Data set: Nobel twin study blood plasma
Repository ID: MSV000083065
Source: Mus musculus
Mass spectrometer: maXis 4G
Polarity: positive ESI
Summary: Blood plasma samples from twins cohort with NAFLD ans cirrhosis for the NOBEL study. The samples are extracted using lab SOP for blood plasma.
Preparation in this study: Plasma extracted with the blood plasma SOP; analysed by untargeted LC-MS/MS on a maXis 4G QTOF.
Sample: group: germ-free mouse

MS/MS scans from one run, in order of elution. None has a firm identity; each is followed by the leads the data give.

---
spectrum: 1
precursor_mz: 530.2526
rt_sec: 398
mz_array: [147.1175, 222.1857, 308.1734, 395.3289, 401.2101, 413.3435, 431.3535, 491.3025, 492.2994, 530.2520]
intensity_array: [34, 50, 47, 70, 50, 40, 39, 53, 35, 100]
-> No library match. No confident formula. Small ions: 147.1175 C11H15+.

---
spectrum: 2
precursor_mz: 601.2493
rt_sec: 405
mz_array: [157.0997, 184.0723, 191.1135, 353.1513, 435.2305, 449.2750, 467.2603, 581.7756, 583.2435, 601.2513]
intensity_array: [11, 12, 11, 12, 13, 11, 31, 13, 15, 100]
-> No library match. No confident formula. Mass differences fit H2O to 583.2435.

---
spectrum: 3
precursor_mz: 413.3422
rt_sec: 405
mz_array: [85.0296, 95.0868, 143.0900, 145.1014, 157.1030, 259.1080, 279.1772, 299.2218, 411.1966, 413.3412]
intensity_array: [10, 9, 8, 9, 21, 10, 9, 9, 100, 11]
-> Ion C28H45O2+, likely [M+H]+ of C28H44O2; structure open.

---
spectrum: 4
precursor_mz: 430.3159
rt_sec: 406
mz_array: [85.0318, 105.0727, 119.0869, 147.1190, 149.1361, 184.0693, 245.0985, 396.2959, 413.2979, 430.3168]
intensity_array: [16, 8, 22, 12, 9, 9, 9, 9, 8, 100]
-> Composition C23H44NO6+; not identified further. A better scan would help confirm this.

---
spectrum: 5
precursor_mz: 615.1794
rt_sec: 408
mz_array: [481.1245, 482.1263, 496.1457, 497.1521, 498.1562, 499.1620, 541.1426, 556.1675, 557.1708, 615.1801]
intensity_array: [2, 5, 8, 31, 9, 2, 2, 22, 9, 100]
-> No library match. No confident formula.

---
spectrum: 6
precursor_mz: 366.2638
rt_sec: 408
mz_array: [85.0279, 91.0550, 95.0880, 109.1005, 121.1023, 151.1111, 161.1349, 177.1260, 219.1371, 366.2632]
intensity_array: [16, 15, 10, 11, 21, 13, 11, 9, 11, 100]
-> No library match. No confident formula. Small ions: 121.1023 C9H13+, 91.0550 C7H7+. Commonly read as 91.0550 (benzyl or tropylium), though other structures fit.

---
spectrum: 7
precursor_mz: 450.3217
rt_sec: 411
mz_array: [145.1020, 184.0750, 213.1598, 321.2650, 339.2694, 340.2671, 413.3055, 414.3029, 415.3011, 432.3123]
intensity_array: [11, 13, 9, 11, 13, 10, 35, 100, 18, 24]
label: ["C11H13+", "C9H12O4+•", null, "C17H37O5+", "C24H35O+", "C23H34NO+", null, "C26H40NO3+ (2 H2O lost)", null, "C26H42NO4+ (H2O lost)"]
-> Likely Glycoursodeoxycholic acid, CC(CCC(=O)NCC(=O)O)C1CCC2C3C(O)CC4CC(O)CCC4(C)C3CCC12C or a close isomer (C26H43NO5, [M+H]+). Class: Steroids and steroid derivatives. Confidence 0.88.
Ranked candidates for C26H43NO5 [M+H]+: glycodeoxycholic acid, CC(CCC(=O)NCC(=O)O)C1CCC2C3CCC4CC(O)CCC4(C)C3CC(O)C12C, p=30% | Glycohyodeoxycholic acid, CC(CCC(=O)NCC(=O)O)C1CCC2C3CC(O)C4CC(O)CCC4(C)C3CCC12C, p=10% | Glycoursodeoxycholic acid, CC(CCC(=O)NCC(=O)O)C1CCC2C3C(O)CC4CC(O)CCC4(C)C3CCC12C, p=4% | not listed, p=56%

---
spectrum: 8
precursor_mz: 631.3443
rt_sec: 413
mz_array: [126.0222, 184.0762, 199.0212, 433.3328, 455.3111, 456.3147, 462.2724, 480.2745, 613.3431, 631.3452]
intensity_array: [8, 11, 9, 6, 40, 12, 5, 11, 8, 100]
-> Ion formula probably C33H52NaO10+. Another ion of the same compound would help confirm this.

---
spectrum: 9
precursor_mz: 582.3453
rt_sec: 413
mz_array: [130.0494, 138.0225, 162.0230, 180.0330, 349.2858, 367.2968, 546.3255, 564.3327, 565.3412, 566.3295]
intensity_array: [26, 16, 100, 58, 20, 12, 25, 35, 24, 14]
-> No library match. No confident formula. Mass differences fit 2 H2O to 546.3255.

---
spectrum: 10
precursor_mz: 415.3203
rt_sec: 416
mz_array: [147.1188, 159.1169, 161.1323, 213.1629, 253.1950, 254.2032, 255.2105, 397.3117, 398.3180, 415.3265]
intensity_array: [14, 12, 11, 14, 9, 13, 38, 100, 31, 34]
label: [null, "C12H15+", null, null, null, "C19H26+•", null, "C27H41O2+ (H2O lost)", null, "C27H43O3+ precursor"]
-> Composition C27H43O3+; not identified further. A better scan would help confirm this. Confidence 0.97.

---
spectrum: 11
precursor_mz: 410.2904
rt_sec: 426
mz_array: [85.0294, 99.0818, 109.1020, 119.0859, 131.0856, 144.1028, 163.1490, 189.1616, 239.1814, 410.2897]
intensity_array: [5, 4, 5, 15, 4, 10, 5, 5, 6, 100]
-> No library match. No confident formula. Small ions: 163.1490 C12H19+, 144.1028 C7H14NO2+, 131.0856 C10H11+, 119.0859 C9H11+, 109.1020 C8H13+, 99.0818 C6H11O+, 85.0294 C4H5O2+.

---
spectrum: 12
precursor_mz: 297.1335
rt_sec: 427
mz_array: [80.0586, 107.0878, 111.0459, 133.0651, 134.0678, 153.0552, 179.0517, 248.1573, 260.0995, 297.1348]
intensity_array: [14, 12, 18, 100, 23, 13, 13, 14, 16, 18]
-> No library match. No confident formula.

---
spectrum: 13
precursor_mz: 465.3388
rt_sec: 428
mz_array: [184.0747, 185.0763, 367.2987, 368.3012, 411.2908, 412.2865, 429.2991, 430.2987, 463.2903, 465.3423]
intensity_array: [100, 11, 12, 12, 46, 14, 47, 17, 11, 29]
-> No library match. No confident formula.

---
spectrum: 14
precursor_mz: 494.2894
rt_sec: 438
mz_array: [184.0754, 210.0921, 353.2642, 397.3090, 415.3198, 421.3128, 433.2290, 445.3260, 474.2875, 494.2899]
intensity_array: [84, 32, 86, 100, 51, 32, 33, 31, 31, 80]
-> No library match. No confident formula. Mass differences fit HF to 474.2875.

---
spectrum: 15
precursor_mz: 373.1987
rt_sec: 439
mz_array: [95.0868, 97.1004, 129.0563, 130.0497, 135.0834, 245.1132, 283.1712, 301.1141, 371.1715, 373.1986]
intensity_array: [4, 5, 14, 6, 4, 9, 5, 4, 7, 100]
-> Ion formula probably C20H30NaO5+.

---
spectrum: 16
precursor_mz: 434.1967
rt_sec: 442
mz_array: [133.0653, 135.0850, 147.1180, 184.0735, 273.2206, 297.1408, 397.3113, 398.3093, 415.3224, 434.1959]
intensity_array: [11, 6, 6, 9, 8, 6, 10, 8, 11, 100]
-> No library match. No confident formula. Small ions: 147.1180 C11H15+.

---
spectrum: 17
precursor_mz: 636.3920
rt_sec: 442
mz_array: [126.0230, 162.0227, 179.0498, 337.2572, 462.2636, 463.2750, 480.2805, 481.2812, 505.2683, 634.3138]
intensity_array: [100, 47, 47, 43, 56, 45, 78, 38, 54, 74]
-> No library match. No confident formula.

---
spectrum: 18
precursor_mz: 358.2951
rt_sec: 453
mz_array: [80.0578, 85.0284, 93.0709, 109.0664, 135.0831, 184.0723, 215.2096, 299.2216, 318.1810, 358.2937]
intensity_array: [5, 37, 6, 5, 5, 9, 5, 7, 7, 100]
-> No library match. No confident formula. Small ions: 93.0709 C7H9+, 85.0284 C4H5O2+.

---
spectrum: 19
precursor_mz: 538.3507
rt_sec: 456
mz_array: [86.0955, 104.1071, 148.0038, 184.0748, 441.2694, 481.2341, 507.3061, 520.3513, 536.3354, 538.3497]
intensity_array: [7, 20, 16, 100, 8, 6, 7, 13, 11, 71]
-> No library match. No confident formula. Small ions: 104.1071 C5H14NO+. Commonly read as 104.1071 (choline), though other structures fit.

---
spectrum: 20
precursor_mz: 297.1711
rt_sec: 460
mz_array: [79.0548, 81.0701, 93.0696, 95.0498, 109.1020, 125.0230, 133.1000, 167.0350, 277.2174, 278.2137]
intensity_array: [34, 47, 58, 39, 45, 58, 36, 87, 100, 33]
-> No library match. No confident formula. Small ions: 109.1020 C8H13+, 95.0498 C6H7O+, 93.0696 C7H9+, 81.0701 C6H9+, 79.0548 C6H7+.

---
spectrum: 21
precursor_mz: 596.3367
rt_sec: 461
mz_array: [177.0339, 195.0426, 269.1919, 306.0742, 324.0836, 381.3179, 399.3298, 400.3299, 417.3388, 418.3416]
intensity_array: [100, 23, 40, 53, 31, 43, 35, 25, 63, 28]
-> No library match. Tentative formulas, best first: C30H50N3O7S+ (score 0.10, explains 87%).

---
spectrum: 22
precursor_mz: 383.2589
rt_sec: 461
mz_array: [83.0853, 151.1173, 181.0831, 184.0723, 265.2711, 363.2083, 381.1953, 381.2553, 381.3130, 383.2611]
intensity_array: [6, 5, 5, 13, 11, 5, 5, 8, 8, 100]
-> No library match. No confident formula. Small ions: 83.0853 C6H11+.

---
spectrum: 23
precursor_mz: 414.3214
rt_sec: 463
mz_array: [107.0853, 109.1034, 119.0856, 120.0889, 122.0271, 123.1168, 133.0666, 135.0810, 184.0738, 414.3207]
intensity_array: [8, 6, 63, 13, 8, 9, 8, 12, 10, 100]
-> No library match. Tentative formulas, best first: C23H44NO5+ (score 0.52, explains 56%). Under C23H44NO5+: fragment formulas: 135.0810 C9H11O+, 123.1168 C9H15+, 119.0856 C9H11+, 107.0853 C8H11+.

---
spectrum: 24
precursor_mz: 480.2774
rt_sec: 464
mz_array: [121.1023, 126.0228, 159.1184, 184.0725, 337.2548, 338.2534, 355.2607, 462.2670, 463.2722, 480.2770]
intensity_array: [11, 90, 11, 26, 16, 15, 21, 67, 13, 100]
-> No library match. No confident formula. Small ions: 159.1184 C12H15+, 121.1023 C9H13+.

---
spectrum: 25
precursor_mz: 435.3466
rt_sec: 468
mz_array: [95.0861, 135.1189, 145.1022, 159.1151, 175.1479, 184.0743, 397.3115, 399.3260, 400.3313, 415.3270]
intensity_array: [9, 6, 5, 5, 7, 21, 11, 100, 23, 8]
label: ["C7H11+", null, "C11H13+", null, null, "C9H12O4+•", null, "C27H43O2+ (2 H2O lost)", null, null]
-> Ion C27H47O4+, likely [M+H]+ of C27H46O4; structure open. Confidence 0.82.
Ranked candidates for C27H46O4 [M+H]+: 3beta,7beta-Dihydroxy-5beta-cholestan-26-oic acid, CC(CCCC(C)C1CCC2C3C(O)CC4CC(O)CCC4(C)C3CCC12C)C(=O)O, p=22% | not listed, p=78%

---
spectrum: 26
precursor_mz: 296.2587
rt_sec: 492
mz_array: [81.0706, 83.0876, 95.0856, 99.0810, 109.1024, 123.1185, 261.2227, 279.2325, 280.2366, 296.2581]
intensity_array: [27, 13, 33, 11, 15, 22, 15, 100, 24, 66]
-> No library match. Tentative formulas, best first: C18H34NO2+ (score 0.89, explains 54%). Under C18H34NO2+: assigned ions: 279.2325 C18H31O2+, 261.2227 C18H29O+, 123.1185 C9H15+, 109.1024 C8H13+, 99.0810 C6H11O+, 95.0856 C7H11+, 81.0706 C6H9+. Mass differences fit H2O + NH3 to 261.2227.

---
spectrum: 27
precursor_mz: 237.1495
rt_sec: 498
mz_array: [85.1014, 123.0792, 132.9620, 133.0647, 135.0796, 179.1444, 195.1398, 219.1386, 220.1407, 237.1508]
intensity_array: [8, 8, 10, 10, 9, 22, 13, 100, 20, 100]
label: ["C6H13+", null, null, "C9H9O+", null, "C12H19O+ (C2H2O2 lost)", "C12H19O2+ (C2H2O lost)", "C14H19O2+ (H2O lost)", null, "C14H21O3+ precursor"]
-> Ion formula probably C14H21O3+. Confidence 0.73.

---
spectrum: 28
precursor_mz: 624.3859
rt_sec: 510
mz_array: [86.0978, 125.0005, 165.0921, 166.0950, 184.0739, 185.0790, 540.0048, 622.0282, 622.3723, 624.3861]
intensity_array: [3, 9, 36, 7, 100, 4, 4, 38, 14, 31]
label: [null, "C2H6O4P+", "C10H13O2+", null, "C5H15NO4P+", null, null, null, null, "C30H59NO10P+ precursor"]
-> A weak lead: PC 22:1;O2, C30H58NO10P, [M+H]+. Confidence 0.67.

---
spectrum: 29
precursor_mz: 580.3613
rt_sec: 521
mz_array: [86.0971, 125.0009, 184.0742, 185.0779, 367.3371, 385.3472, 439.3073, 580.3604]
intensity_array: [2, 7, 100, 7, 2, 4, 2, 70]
label: [null, "C2H6O4P+", "C5H15NO4P+", null, null, null, null, "C28H55NO9P+ precursor"]
-> A weak lead: PC 20:1;O, C28H54NO9P, [M+H]+. Confidence 0.57.

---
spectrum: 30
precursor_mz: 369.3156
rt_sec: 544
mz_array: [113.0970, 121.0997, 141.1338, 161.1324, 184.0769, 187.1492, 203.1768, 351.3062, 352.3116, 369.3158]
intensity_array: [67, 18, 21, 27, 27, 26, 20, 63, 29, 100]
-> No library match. No confident formula. Mass differences fit H2O to 351.3062. Small ions: 113.0970 C7H13O+.

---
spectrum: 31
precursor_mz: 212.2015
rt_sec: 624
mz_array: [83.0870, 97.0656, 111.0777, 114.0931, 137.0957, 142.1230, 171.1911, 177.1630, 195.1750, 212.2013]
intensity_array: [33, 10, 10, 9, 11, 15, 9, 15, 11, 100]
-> Ion formula probably C13H26NO+.

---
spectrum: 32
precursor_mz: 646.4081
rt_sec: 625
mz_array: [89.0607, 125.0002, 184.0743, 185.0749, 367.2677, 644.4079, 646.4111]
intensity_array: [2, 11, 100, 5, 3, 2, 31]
label: [null, "C2H6O4P+", "C5H15NO4P+", null, null, null, null]
-> Ion formula probably C33H61NO9P+.

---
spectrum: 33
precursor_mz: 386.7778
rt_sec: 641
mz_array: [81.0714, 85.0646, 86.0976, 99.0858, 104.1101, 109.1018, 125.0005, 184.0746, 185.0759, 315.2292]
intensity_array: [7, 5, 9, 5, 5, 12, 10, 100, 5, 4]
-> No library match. No confident formula. Small ions: 109.1018 C8H13+, 86.0976 C5H12N+.

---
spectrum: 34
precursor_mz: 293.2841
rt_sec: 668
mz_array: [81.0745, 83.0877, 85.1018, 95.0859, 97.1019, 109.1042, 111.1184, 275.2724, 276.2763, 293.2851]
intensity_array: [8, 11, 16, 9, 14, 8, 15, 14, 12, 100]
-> Composition C20H37O+; not identified further.
